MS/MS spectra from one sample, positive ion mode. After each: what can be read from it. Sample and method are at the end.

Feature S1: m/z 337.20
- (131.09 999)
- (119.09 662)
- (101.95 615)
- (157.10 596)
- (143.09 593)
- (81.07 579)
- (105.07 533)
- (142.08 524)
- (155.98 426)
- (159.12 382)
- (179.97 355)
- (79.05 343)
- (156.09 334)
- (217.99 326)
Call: Best ion formula, uncertain: C19H29O5+. RT 3.4 min.

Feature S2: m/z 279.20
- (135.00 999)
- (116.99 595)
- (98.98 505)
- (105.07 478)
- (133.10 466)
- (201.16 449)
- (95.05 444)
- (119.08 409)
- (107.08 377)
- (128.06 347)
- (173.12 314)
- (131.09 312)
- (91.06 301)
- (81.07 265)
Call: The ion is C17H27O3+. RT 3.4 min.

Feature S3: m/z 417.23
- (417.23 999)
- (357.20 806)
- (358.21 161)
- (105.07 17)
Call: Best ion formula, uncertain: C24H33O6+. This scan alone may not settle the call. Estimated probability 0.80. RT 3.7 min.
Candidates for C24H32O6 [M+H]+, with the chance of each: Desonide, CC1(C)OC2CC3C4CCC5=CC(=O)C=CC5(C)C4C(O)CC3(C)C2(C(=O)CO)O1, p=19%; something else, p=81%

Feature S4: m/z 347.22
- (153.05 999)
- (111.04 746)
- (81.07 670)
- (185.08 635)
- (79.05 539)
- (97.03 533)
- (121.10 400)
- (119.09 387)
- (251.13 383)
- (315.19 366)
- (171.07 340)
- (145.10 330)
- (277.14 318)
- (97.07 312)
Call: Best ion formula, uncertain: C21H31O4+. Estimated probability 0.80. RT 3.7 min.

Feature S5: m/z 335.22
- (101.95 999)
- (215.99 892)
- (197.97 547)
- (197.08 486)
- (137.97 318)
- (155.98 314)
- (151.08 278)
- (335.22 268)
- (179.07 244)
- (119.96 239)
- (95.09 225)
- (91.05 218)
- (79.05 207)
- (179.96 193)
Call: Best ion formula, uncertain: C20H31O4+. RT 3.8 min.

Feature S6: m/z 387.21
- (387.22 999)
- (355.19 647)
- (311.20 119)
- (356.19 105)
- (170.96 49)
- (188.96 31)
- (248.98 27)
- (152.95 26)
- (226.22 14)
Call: Best ion formula, uncertain: C21H32NaO5+. Estimated probability 0.80. RT 3.9 min.

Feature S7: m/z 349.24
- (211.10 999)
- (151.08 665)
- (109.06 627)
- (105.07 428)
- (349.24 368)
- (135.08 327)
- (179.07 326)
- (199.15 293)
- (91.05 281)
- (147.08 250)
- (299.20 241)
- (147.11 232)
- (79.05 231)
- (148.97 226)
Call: Best ion formula, uncertain: C21H33O4+. Estimated probability 0.89. RT 4.3 min.

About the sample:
MS platform: Maxis II HD Bruker q-TOF
Run type: standard
Data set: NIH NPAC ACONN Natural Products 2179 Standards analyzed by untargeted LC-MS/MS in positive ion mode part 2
